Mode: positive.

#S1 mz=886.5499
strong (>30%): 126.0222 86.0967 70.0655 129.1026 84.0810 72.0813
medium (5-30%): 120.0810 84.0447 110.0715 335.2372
Low-mass fragments fit 120.0810 C8H10N+, 110.0715 C5H8N3+, 86.0967 C5H12N+, 84.0810 C5H10N+, 84.0447 C4H6NO+, 72.0813 C4H10N+, 70.0655 C4H8N+. RT = 235 s

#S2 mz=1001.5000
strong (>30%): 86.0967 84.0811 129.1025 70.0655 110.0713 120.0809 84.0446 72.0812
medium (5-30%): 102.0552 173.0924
Low-mass fragments fit 173.0924 C7H13N2O3+, 120.0809 C8H10N+, 110.0713 C5H8N3+, 102.0552 C4H8NO2+, 86.0967 C5H12N+, 84.0811 C5H10N+, 84.0446 C4H6NO+, 72.0812 C4H10N+, 70.0655 C4H8N+. RT = 243 s

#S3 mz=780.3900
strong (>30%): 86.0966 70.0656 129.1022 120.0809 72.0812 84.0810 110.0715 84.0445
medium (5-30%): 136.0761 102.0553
Low-mass fragments fit 136.0761 C8H10NO+, 120.0809 C8H10N+, 110.0715 C5H8N3+, 102.0553 C4H8NO2+, 86.0966 C5H12N+, 84.0810 C5H10N+, 84.0445 C4H6NO+, 72.0812 C4H10N+, 70.0656 C4H8N+. RT = 241 s

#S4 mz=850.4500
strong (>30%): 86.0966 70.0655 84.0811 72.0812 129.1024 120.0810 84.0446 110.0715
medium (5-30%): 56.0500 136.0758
Low-mass fragments fit 136.0758 C8H10NO+, 120.0810 C8H10N+, 110.0715 C5H8N3+, 86.0966 C5H12N+, 84.0811 C5H10N+, 84.0446 C4H6NO+, 72.0812 C4H10N+, 70.0655 C4H8N+, 56.0500 C3H6N+. RT = 242 s

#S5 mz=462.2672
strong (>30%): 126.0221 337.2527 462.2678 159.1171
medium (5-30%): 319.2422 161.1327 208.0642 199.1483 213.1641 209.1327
Ion formula probably C26H40NO4S+. Confidence 0.64. RT = 234 s.
Fragment ions: 462.2678: C26H40NO4S+ (precursor) | 337.2527: C24H33O+ | 319.2422: C24H31+ | 213.1641: C16H21+ | 209.1327: C16H17+ | 208.0642: C7H14NO4S+ | 199.1483: C15H19+ | 161.1327: C12H17+ | 159.1171: C12H15+ | 126.0221: C2H8NO3S+

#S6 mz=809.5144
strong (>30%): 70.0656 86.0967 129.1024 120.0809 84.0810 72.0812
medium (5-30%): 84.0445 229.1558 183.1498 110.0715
[M+H]+ of C39H68N8O10; a weak lead is CCC(C)C(NC(=O)C(N)CO)C(=O)NC(C(=O)N1CCCC1C(=O)NCC(=O)NC(CC(C)C)C(=O)N1CCCC1C(=O)NC(CC(C)C)C(=O)O)C(C)CC or something close to it. Confidence 0.51. RT = 237 s.
Fragment ions: 229.1558: C11H21N2O3+ | 183.1498: C10H19N2O+ | 120.0809: C8H10N+ | 110.0715: C5H8N3+ | 86.0967: C5H12N+ | 84.0810: C5H10N+ | 84.0445: C4H6NO+ | 72.0812: C4H10N+ | 70.0656: C4H8N+

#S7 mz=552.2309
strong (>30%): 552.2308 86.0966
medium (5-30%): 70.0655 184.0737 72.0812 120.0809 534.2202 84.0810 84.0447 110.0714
Losses from the precursor: H2O to 534.2202. Low-mass fragments fit 120.0809 C8H10N+, 110.0714 C5H8N3+, 86.0966 C5H12N+, 84.0810 C5H10N+, 84.0447 C4H6NO+, 72.0812 C4H10N+, 70.0655 C4H8N+. RT = 235 s

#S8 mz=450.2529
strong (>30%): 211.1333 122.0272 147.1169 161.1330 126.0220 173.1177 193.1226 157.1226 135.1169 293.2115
Ion C21H40NO7S+, likely [M+H]+ of C21H39NO7S; structure open. A better scan would help confirm this. Confidence 0.79. RT = 235 s.
Fragment ions: 293.2115: C18H29O3+ | 211.1333: C12H19O3+ | 193.1226: C12H17O2+ | 173.1177: C9H17O3+ | 161.1330: C12H17+ | 157.1226: C9H17O2+ | 147.1169: C11H15+ | 135.1169: C10H15+ | 126.0220: C2H8NO3S+ | 122.0272: C3H8NO2S+

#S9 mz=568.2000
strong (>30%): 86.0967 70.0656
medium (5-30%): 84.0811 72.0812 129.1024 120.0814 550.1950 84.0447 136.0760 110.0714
Low-mass fragments fit 136.0760 C8H10NO+, 120.0814 C8H10N+, 110.0714 C5H8N3+, 86.0967 C5H12N+, 84.0811 C5H10N+, 84.0447 C4H6NO+, 72.0812 C4H10N+, 70.0656 C4H8N+. RT = 237 s

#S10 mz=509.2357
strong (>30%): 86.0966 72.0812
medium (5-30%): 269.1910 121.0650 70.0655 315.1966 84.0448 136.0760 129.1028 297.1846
Low-mass fragments fit 136.0760 C8H10NO+, 121.0650 C8H9O+, 86.0966 C5H12N+, 84.0448 C4H6NO+, 72.0812 C4H10N+, 70.0655 C4H8N+. RT = 238 s

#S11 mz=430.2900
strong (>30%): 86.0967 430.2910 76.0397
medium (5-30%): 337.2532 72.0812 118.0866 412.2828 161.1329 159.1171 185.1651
Tentative formulas, best first: C21H40N3O6+ (score 0.19, explains 86%). Low-mass fragments fit 161.1329 C12H17+, 159.1171 C12H15+, 118.0866 C5H12NO2+, 86.0967 C5H12N+, 76.0397 C2H6NO2+, 72.0812 C4H10N+. RT = 245 s

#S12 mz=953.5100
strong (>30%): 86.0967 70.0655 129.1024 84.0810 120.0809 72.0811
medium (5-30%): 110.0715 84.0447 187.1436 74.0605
Ion formula probably C44H70N10NaO12+. This ion alone may not settle the call. Confidence 0.59. RT = 234 s.
Fragment ions: 187.1436: C9H19N2O2+ | 120.0809: C8H10N+ | 110.0715: C5H8N3+ | 86.0967: C5H12N+ | 84.0810: C5H10N+ | 84.0447: C4H6NO+ | 74.0605: C3H8NO+ | 72.0811: C4H10N+ | 70.0655: C4H8N+

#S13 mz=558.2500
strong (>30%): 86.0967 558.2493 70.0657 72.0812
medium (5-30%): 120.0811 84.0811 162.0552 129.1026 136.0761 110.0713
Tentative formulas, best first: C21H40N3O14+ (score 0.40, explains 83%). Low-mass fragments fit 136.0761 C8H10NO+, 120.0811 C8H10N+, 110.0713 C5H8N3+, 86.0967 C5H12N+, 84.0811 C5H10N+, 72.0812 C4H10N+, 70.0657 C4H8N+. RT = 238 s

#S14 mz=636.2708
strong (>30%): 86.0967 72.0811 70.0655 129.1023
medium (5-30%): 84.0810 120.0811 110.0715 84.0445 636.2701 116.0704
Tentative formulas, best first: C37H38N3O7+ (score 0.13, explains 89%). Low-mass fragments fit 120.0811 C8H10N+, 116.0704 C5H10NO2+, 110.0715 C5H8N3+, 86.0967 C5H12N+, 84.0810 C5H10N+, 84.0445 C4H6NO+, 72.0811 C4H10N+, 70.0655 C4H8N+. RT = 245 s

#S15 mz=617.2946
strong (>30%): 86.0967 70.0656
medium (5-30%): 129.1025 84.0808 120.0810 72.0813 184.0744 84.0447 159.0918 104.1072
Ion formula probably C34H41N4O7+. This ion alone may not settle the call. Confidence 0.60. RT = 238 s.
Fragment ions: 184.0744: C10H8N4+• | 159.0918: C10H11N2+ | 120.0810: C8H10N+ | 104.1072: C5H14NO+ | 86.0967: C5H12N+ | 84.0808: C5H10N+ | 84.0447: C4H6NO+ | 72.0813: C4H10N+ | 70.0656: C4H8N+

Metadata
Organism: Mus musculus
Mass spectrometer: Q Exactive
Preparation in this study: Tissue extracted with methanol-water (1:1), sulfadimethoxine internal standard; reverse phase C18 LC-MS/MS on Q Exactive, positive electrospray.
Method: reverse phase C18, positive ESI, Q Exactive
Extract: methanol-water (1:1)
Material: jejunum
Data set: ABX 3D Mouse Plates 1-16
